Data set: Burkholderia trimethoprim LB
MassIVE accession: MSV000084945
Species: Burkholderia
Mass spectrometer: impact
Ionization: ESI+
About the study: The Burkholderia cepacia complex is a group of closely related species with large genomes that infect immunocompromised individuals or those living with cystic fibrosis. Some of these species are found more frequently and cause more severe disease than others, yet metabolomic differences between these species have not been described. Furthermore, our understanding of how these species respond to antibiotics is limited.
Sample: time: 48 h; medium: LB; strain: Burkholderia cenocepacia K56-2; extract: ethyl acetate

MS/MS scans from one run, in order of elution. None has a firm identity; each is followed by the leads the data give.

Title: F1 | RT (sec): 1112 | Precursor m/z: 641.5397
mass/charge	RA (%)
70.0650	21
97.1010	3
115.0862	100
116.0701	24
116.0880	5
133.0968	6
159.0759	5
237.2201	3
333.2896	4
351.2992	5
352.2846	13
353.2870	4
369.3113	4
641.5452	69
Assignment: Ion C37H73N2O6+, likely [M+H]+ of C37H72N2O6; structure open. Likely class: Carboxylic acids and derivatives. (p = 0.83).
Peaks: 70.0650: C4H8N+ | 115.0862: C5H11N2O+ | 116.0701: C5H10NO2+ | 133.0968: C5H13N2O2+ | 159.0759: C6H11N2O3+ | 351.2992: C21H39N2O2+ | 352.2846: C21H38NO3+ | 641.5452: precursor

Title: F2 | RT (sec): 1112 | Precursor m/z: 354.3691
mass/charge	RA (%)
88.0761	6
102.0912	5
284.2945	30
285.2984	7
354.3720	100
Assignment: Ion C23H48NO+, likely [M+H]+ of C23H47NO; structure open. Likely class: Fatty Acyls. (p = 0.99).
Chance of each structure for C23H47NO [M+H]+: 23% amylamine-C18:0, CCCCCCCCCCCCCCCCCC(=O)NCCCCC | 13% N-(3-methylbutyl)octadecanamide, CCCCCCCCCCCCCCCCCC(=O)NCCC(C)C | 9% CCCCCCCCCCCCCCCCCC(=O)NCC(C)CC (in silico) | 55% other
Peaks: 88.0761: C4H10NO+ | 102.0912: C5H12NO+ | 284.2945: C18H38NO+ loss of C5H10 | 354.3720: precursor

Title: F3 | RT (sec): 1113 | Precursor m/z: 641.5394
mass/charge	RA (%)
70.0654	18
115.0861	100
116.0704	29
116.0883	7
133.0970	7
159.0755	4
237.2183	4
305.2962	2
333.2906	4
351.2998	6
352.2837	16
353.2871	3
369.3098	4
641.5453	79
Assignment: Ion C37H73N2O6+, likely [M+H]+ of C37H72N2O6; structure open. (p = 0.83).
Peaks: 70.0654: C4H8N+ | 115.0861: C5H11N2O+ | 116.0704: C5H10NO2+ | 133.0970: C5H13N2O2+ | 351.2998: C21H39N2O2+ | 352.2837: C21H38NO3+ | 369.3098: C21H41N2O3+ | 641.5453: precursor

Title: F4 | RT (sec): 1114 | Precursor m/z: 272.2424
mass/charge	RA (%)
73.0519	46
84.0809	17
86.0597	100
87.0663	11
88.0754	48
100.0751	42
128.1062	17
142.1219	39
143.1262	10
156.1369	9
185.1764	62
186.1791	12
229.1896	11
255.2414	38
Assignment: Small ions: 84.0809 C5H10N+. Formula: undetermined. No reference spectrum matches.

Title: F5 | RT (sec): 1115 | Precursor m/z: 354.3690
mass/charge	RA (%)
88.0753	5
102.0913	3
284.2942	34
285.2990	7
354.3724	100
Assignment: Ion C23H48NO+, likely [M+H]+ of C23H47NO; structure open. Likely class: Fatty Acyls. (p = 0.99).
Chance of each structure for C23H47NO [M+H]+: 23% amylamine-C18:0, CCCCCCCCCCCCCCCCCC(=O)NCCCCC | 13% N-(3-methylbutyl)octadecanamide, CCCCCCCCCCCCCCCCCC(=O)NCCC(C)C | 9% CCCCCCCCCCCCCCCCCC(=O)NCC(C)CC (in silico) | 55% other
Peaks: 88.0753: C4H10NO+ | 102.0913: C5H12NO+ | 284.2942: C18H38NO+ loss of C5H10 | 354.3724: precursor

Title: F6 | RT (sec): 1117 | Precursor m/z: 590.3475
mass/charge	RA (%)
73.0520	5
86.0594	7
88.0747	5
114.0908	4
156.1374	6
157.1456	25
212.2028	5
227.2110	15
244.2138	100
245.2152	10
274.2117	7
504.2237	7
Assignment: Small ions: 88.0747 C4H10NO+, 86.0594 C4H8NO+. Formula: undetermined. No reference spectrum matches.

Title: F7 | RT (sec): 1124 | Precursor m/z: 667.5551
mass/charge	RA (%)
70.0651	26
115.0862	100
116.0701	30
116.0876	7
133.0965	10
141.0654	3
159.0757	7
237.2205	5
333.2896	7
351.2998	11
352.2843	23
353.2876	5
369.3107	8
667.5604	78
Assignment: Ion C39H75N2O6+, likely [M+H]+ of C39H74N2O6; structure open. Likely class: Carboxylic acids and derivatives. (p = 0.87).
Chance of each structure for C39H74N2O6 [M+H]+: 11% CCCCCCC=CCCCCCCCC(O)CC(=O)OC(CCCCCCCCCCCCC)CC(=O)NC(CCCN)C(=O)O (in silico) | 89% other
Peaks: 70.0651: C4H8N+ | 115.0862: C5H11N2O+ | 116.0701: C5H10NO2+ | 133.0965: C5H13N2O2+ | 159.0757: C6H11N2O3+ | 237.2205: C16H29O+ | 333.2896: C21H37N2O+ | 351.2998: C21H39N2O2+ | 352.2843: C21H38NO3+ | 369.3107: C21H41N2O3+ | 667.5604: precursor

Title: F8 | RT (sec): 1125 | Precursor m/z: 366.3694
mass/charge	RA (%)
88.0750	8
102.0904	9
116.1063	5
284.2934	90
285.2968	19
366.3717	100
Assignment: Likely N-cyclohexyloctadecanamide, CCCCCCCCCCCCCCCCCC(=O)NC1CCCCC1 or a close isomer (C24H47NO, [M+H]+). Likely class: Fatty Acyls. (p = 0.78).
Chance of each structure for C24H47NO [M+H]+: 78% N-cyclohexyloctadecanamide, CCCCCCCCCCCCCCCCCC(=O)NC1CCCCC1 | 22% other
Peaks: 88.0750: C4H10NO+ | 102.0904: C5H12NO+ | 116.1063: C6H14NO+ | 284.2934: C18H38NO+ loss of C6H10 | 366.3717: precursor

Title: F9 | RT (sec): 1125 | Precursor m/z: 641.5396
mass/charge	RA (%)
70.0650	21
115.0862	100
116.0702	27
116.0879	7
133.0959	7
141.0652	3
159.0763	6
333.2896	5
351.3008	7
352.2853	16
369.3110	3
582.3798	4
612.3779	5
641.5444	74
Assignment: Ion C37H73N2O6+, likely [M+H]+ of C37H72N2O6; structure open. (p = 0.84).
Peaks: 70.0650: C4H8N+ | 115.0862: C5H11N2O+ | 116.0702: C5H10NO2+ | 133.0959: C5H13N2O2+ | 159.0763: C6H11N2O3+ | 333.2896: C21H37N2O+ | 351.3008: C21H39N2O2+ | 352.2853: C21H38NO3+ | 641.5444: precursor

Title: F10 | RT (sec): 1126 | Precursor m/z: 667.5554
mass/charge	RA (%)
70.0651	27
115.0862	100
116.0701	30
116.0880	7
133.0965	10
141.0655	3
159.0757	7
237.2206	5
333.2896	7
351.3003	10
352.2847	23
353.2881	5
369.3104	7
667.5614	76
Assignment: Ion C39H75N2O6+, likely [M+H]+ of C39H74N2O6; structure open. Likely class: Carboxylic acids and derivatives. (p = 0.87).
Chance of each structure for C39H74N2O6 [M+H]+: 11% CCCCCCC=CCCCCCCCC(O)CC(=O)OC(CCCCCCCCCCCCC)CC(=O)NC(CCCN)C(=O)O (in silico) | 89% other
Peaks: 70.0651: C4H8N+ | 115.0862: C5H11N2O+ | 116.0701: C5H10NO2+ | 133.0965: C5H13N2O2+ | 159.0757: C6H11N2O3+ | 237.2206: C16H29O+ | 333.2896: C21H37N2O+ | 351.3003: C21H39N2O2+ | 352.2847: C21H38NO3+ | 369.3104: C21H41N2O3+ | 667.5614: precursor

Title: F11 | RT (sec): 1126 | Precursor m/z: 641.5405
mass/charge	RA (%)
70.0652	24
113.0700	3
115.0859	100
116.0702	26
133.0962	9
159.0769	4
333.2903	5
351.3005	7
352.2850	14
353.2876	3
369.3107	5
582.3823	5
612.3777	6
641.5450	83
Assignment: Ion C37H73N2O6+, likely [M+H]+ of C37H72N2O6; structure open. (p = 0.84).
Peaks: 70.0652: C4H8N+ | 115.0859: C5H11N2O+ | 116.0702: C5H10NO2+ | 133.0962: C5H13N2O2+ | 333.2903: C21H37N2O+ | 351.3005: C21H39N2O2+ | 352.2850: C21H38NO3+ | 369.3107: C21H41N2O3+ | 641.5450: precursor

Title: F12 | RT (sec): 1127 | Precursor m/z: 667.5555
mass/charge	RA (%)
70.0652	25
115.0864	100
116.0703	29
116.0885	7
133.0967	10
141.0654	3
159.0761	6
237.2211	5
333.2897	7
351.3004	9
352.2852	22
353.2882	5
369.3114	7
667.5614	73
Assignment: Ion C39H75N2O6+, likely [M+H]+ of C39H74N2O6; structure open. Likely class: Carboxylic acids and derivatives. (p = 0.87).
Chance of each structure for C39H74N2O6 [M+H]+: 11% CCCCCCC=CCCCCCCCC(O)CC(=O)OC(CCCCCCCCCCCCC)CC(=O)NC(CCCN)C(=O)O (in silico) | 89% other
Peaks: 70.0652: C4H8N+ | 115.0864: C5H11N2O+ | 116.0703: C5H10NO2+ | 133.0967: C5H13N2O2+ | 159.0761: C6H11N2O3+ | 237.2211: C16H29O+ | 333.2897: C21H37N2O+ | 351.3004: C21H39N2O2+ | 352.2852: C21H38NO3+ | 369.3114: C21H41N2O3+ | 667.5614: precursor

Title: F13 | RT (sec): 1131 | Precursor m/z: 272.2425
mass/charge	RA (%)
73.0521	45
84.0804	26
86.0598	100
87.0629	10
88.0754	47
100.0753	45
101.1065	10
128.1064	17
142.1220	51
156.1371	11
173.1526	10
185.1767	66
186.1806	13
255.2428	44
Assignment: Small ions: 101.1065 C5H13N2+, 84.0804 C5H10N+. Formula: undetermined. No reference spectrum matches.

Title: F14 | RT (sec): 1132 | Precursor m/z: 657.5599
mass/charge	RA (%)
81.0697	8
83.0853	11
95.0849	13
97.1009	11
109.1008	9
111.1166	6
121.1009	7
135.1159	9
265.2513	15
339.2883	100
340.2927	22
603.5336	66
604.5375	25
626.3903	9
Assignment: Ion formula probably C39H77O7+.
Peaks: 81.0697: C6H9+ | 83.0853: C6H11+ | 95.0849: C7H11+ | 97.1009: C7H13+ | 109.1008: C8H13+ | 111.1166: C8H15+ | 121.1009: C9H13+ | 135.1159: C10H15+ | 265.2513: C18H33O+ | 339.2883: C21H39O3+ | 603.5336: C39H71O4+ loss of 3 H2O

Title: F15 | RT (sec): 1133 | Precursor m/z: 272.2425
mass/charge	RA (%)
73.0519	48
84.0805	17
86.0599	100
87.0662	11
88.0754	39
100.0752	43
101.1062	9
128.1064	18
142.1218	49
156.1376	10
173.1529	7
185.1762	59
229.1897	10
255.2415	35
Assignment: Small ions: 101.1062 C5H13N2+, 84.0805 C5H10N+. Formula: undetermined. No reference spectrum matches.

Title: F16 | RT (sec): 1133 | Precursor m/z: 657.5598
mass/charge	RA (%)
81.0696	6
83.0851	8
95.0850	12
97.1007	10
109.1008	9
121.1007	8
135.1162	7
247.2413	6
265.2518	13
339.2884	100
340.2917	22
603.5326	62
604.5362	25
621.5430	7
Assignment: Ion formula probably C39H77O7+.
Peaks: 81.0696: C6H9+ | 83.0851: C6H11+ | 95.0850: C7H11+ | 97.1007: C7H13+ | 109.1008: C8H13+ | 121.1007: C9H13+ | 135.1162: C10H15+ | 247.2413: C18H31+ | 265.2518: C18H33O+ | 339.2884: C21H39O3+ | 603.5326: C39H71O4+ loss of 3 H2O | 621.5430: C39H73O5+ loss of 2 H2O

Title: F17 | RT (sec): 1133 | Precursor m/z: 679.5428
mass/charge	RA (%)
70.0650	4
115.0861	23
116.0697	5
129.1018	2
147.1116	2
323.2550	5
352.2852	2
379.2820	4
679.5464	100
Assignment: Small ions: 147.1116 C6H15N2O2+, 116.0697 C5H10NO2+, 115.0861 C5H11N2O+, 70.0650 C4H8N+. Formula candidates: C43H71N2O4+ 0.09. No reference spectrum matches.

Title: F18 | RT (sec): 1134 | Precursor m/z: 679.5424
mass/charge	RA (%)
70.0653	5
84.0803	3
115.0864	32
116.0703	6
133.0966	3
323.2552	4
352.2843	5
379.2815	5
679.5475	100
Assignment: Small ions: 116.0703 C5H10NO2+, 115.0864 C5H11N2O+, 84.0803 C5H10N+, 70.0653 C4H8N+. Formula candidates: C43H71N2O4+ 0.11. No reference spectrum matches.

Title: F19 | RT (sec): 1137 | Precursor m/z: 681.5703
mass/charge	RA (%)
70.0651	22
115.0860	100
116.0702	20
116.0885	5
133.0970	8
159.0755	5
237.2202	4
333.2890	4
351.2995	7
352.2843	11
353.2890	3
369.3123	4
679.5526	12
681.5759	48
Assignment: Tentatively CCCCCCCCCCCCCC(CC(=O)NC(CCCN)C(=O)O)OC(=O)CC(O)CCCCCCCC1CC1CCCCCC or a related isomer (C40H76N2O6, [M+H]+). Likely class: Carboxylic acids and derivatives. (p = 0.53).
Chance of each structure for C40H76N2O6 [M+H]+: 30% CCCCCCCCCCCCCC(CC(=O)NC(CCCN)C(=O)O)OC(=O)C(O)CCCCCCCCC1CC1CCCCCC | 30% CCCCCCCCCCCCCC(CC(=O)NC(CCCN)C(=O)O)OC(=O)CC(O)CCCCCCCC1CC1CCCCCC | 40% other
Peaks: 70.0651: C4H8N+ | 115.0860: C5H11N2O+ | 116.0702: C5H10NO2+ | 133.0970: C5H13N2O2+ | 159.0755: C6H11N2O3+ | 333.2890: C21H37N2O+ | 351.2995: C21H39N2O2+ | 352.2843: C21H38NO3+ | 681.5759: precursor

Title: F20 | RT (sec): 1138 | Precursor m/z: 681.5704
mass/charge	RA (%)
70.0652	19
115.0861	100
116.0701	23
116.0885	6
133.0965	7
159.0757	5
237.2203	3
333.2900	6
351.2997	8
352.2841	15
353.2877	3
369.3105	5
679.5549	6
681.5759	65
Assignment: Tentatively CCCCCCCCCCCCCC(CC(=O)NC(CCCN)C(=O)O)OC(=O)CC(O)CCCCCCCC1CC1CCCCCC or a related isomer (C40H76N2O6, [M+H]+). Likely class: Carboxylic acids and derivatives. (p = 0.53).
Chance of each structure for C40H76N2O6 [M+H]+: 30% CCCCCCCCCCCCCC(CC(=O)NC(CCCN)C(=O)O)OC(=O)C(O)CCCCCCCCC1CC1CCCCCC | 30% CCCCCCCCCCCCCC(CC(=O)NC(CCCN)C(=O)O)OC(=O)CC(O)CCCCCCCC1CC1CCCCCC | 40% other
Peaks: 70.0652: C4H8N+ | 115.0861: C5H11N2O+ | 116.0701: C5H10NO2+ | 133.0965: C5H13N2O2+ | 159.0757: C6H11N2O3+ | 333.2900: C21H37N2O+ | 351.2997: C21H39N2O2+ | 352.2841: C21H38NO3+ | 369.3105: C21H41N2O3+ | 681.5759: precursor

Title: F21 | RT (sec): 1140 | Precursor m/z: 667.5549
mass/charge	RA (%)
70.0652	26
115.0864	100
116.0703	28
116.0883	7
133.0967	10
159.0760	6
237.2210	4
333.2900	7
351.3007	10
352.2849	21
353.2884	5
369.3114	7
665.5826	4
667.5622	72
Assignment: Ion C39H75N2O6+, likely [M+H]+ of C39H74N2O6; structure open. (p = 0.87).
Chance of each structure for C39H74N2O6 [M+H]+: 11% CCCCCCC=CCCCCCCCC(O)CC(=O)OC(CCCCCCCCCCCCC)CC(=O)NC(CCCN)C(=O)O (in silico) | 89% other
Peaks: 70.0652: C4H8N+ | 115.0864: C5H11N2O+ | 116.0703: C5H10NO2+ | 133.0967: C5H13N2O2+ | 159.0760: C6H11N2O3+ | 237.2210: C16H29O+ | 333.2900: C21H37N2O+ | 351.3007: C21H39N2O2+ | 352.2849: C21H38NO3+ | 369.3114: C21H41N2O3+ | 667.5622: precursor

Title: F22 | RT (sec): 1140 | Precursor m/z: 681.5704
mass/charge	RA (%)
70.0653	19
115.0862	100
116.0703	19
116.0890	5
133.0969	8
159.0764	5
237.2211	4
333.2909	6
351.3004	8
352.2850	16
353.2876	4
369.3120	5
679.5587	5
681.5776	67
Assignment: Tentatively CCCCCCCCCCCCCC(CC(=O)NC(CCCN)C(=O)O)OC(=O)CC(O)CCCCCCCC1CC1CCCCCC or a related isomer (C40H76N2O6, [M+H]+). Likely class: Carboxylic acids and derivatives. (p = 0.53).
Chance of each structure for C40H76N2O6 [M+H]+: 30% CCCCCCCCCCCCCC(CC(=O)NC(CCCN)C(=O)O)OC(=O)C(O)CCCCCCCCC1CC1CCCCCC | 30% CCCCCCCCCCCCCC(CC(=O)NC(CCCN)C(=O)O)OC(=O)CC(O)CCCCCCCC1CC1CCCCCC | 40% other
Peaks: 70.0653: C4H8N+ | 115.0862: C5H11N2O+ | 116.0703: C5H10NO2+ | 133.0969: C5H13N2O2+ | 159.0764: C6H11N2O3+ | 333.2909: C21H37N2O+ | 351.3004: C21H39N2O2+ | 352.2850: C21H38NO3+ | 681.5776: precursor

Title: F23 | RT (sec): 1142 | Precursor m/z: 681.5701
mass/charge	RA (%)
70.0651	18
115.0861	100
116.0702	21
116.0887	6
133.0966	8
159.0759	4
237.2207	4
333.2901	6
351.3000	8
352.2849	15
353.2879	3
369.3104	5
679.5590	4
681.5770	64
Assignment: Tentatively CCCCCCCCCCCCCC(CC(=O)NC(CCCN)C(=O)O)OC(=O)CC(O)CCCCCCCC1CC1CCCCCC or a related isomer (C40H76N2O6, [M+H]+). Likely class: Carboxylic acids and derivatives. (p = 0.53).
Chance of each structure for C40H76N2O6 [M+H]+: 30% CCCCCCCCCCCCCC(CC(=O)NC(CCCN)C(=O)O)OC(=O)C(O)CCCCCCCCC1CC1CCCCCC | 30% CCCCCCCCCCCCCC(CC(=O)NC(CCCN)C(=O)O)OC(=O)CC(O)CCCCCCCC1CC1CCCCCC | 40% other
Peaks: 70.0651: C4H8N+ | 115.0861: C5H11N2O+ | 116.0702: C5H10NO2+ | 133.0966: C5H13N2O2+ | 159.0759: C6H11N2O3+ | 333.2901: C21H37N2O+ | 351.3000: C21H39N2O2+ | 352.2849: C21H38NO3+ | 369.3104: C21H41N2O3+ | 681.5770: precursor

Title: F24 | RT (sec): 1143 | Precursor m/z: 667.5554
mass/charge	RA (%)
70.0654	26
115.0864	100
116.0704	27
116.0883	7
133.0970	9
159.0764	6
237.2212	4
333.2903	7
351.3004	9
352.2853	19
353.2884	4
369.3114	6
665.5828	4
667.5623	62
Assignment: Ion C39H75N2O6+, likely [M+H]+ of C39H74N2O6; structure open. Likely class: Carboxylic acids and derivatives. (p = 0.87).
Chance of each structure for C39H74N2O6 [M+H]+: 11% CCCCCCC=CCCCCCCCC(O)CC(=O)OC(CCCCCCCCCCCCC)CC(=O)NC(CCCN)C(=O)O (in silico) | 89% other
Peaks: 70.0654: C4H8N+ | 115.0864: C5H11N2O+ | 116.0704: C5H10NO2+ | 133.0970: C5H13N2O2+ | 159.0764: C6H11N2O3+ | 237.2212: C16H29O+ | 333.2903: C21H37N2O+ | 351.3004: C21H39N2O2+ | 352.2853: C21H38NO3+ | 369.3114: C21H41N2O3+ | 667.5623: precursor

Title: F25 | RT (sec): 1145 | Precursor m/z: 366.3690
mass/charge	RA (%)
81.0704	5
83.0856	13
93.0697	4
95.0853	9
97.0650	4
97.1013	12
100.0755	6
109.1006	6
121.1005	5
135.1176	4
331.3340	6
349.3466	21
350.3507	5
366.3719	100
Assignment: A weak lead: FA 24:1 amide, C24H47NO, [M+H]+. (p = 0.56).
Peaks: 81.0704: C6H9+ | 83.0856: C6H11+ | 93.0697: C7H9+ | 95.0853: C7H11+ | 97.0650: C6H9O+ | 97.1013: C7H13+ | 100.0755: C5H10NO+ | 109.1006: C8H13+ | 121.1005: C9H13+ | 135.1176: C10H15+ | 331.3340: C24H43+ loss of H2O + NH3 | 349.3466: C24H45O+ loss of NH3 | 366.3719: precursor

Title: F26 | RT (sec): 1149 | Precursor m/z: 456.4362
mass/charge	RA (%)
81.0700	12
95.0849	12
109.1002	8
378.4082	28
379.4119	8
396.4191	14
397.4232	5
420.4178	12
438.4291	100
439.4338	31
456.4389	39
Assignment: Probably Cer 28:0;O2, C28H57NO3, as [M+H]+. (p = 0.84).
Peaks: 81.0700: C6H9+ | 95.0849: C7H11+ | 109.1002: C8H13+ | 378.4082: C26H52N+ loss of C2H6O3 | 396.4191: C26H54NO+ loss of C2H4O2 | 420.4178: C28H54NO+ loss of 2 H2O | 438.4291: C28H56NO2+ loss of H2O | 456.4389: precursor

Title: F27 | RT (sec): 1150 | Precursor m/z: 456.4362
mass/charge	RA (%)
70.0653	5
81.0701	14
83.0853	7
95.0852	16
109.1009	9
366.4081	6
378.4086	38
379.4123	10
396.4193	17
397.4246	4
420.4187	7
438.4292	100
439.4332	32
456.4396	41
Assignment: Probably Cer 28:0;O2, C28H57NO3, as [M+H]+. (p = 0.85).
Peaks: 70.0653: C4H8N+ | 81.0701: C6H9+ | 83.0853: C6H11+ | 95.0852: C7H11+ | 109.1009: C8H13+ | 366.4081: C25H52N+ loss of C3H6O3 | 378.4086: C26H52N+ loss of C2H6O3 | 396.4193: C26H54NO+ loss of C2H4O2 | 420.4187: C28H54NO+ loss of 2 H2O | 438.4292: C28H56NO2+ loss of H2O | 456.4396: precursor

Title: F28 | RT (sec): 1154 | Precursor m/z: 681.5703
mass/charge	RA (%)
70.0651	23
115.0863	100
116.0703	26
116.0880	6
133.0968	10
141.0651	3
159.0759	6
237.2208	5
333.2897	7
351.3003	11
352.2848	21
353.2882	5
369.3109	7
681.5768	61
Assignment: Tentatively CCCCCCCCCCCCCC(CC(=O)NC(CCCN)C(=O)O)OC(=O)CC(O)CCCCCCCC1CC1CCCCCC or a related isomer (C40H76N2O6, [M+H]+). Likely class: Carboxylic acids and derivatives. (p = 0.53).
Chance of each structure for C40H76N2O6 [M+H]+: 30% CCCCCCCCCCCCCC(CC(=O)NC(CCCN)C(=O)O)OC(=O)C(O)CCCCCCCCC1CC1CCCCCC | 30% CCCCCCCCCCCCCC(CC(=O)NC(CCCN)C(=O)O)OC(=O)CC(O)CCCCCCCC1CC1CCCCCC | 40% other
Peaks: 70.0651: C4H8N+ | 115.0863: C5H11N2O+ | 116.0703: C5H10NO2+ | 133.0968: C5H13N2O2+ | 159.0759: C6H11N2O3+ | 237.2208: C16H29O+ | 333.2897: C21H37N2O+ | 351.3003: C21H39N2O2+ | 352.2848: C21H38NO3+ | 369.3109: C21H41N2O3+ | 681.5768: precursor

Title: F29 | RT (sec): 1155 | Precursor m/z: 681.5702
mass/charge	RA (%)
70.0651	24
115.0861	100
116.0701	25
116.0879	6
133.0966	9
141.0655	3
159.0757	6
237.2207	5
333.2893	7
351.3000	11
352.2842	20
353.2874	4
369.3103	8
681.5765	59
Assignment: Tentatively CCCCCCCCCCCCCC(CC(=O)NC(CCCN)C(=O)O)OC(=O)CC(O)CCCCCCCC1CC1CCCCCC or a related isomer (C40H76N2O6, [M+H]+). Likely class: Carboxylic acids and derivatives. (p = 0.53).
Chance of each structure for C40H76N2O6 [M+H]+: 30% CCCCCCCCCCCCCC(CC(=O)NC(CCCN)C(=O)O)OC(=O)C(O)CCCCCCCCC1CC1CCCCCC | 30% CCCCCCCCCCCCCC(CC(=O)NC(CCCN)C(=O)O)OC(=O)CC(O)CCCCCCCC1CC1CCCCCC | 40% other
Peaks: 70.0651: C4H8N+ | 115.0861: C5H11N2O+ | 116.0701: C5H10NO2+ | 133.0966: C5H13N2O2+ | 159.0757: C6H11N2O3+ | 237.2207: C16H29O+ | 333.2893: C21H37N2O+ | 351.3000: C21H39N2O2+ | 352.2842: C21H38NO3+ | 369.3103: C21H41N2O3+ | 681.5765: precursor
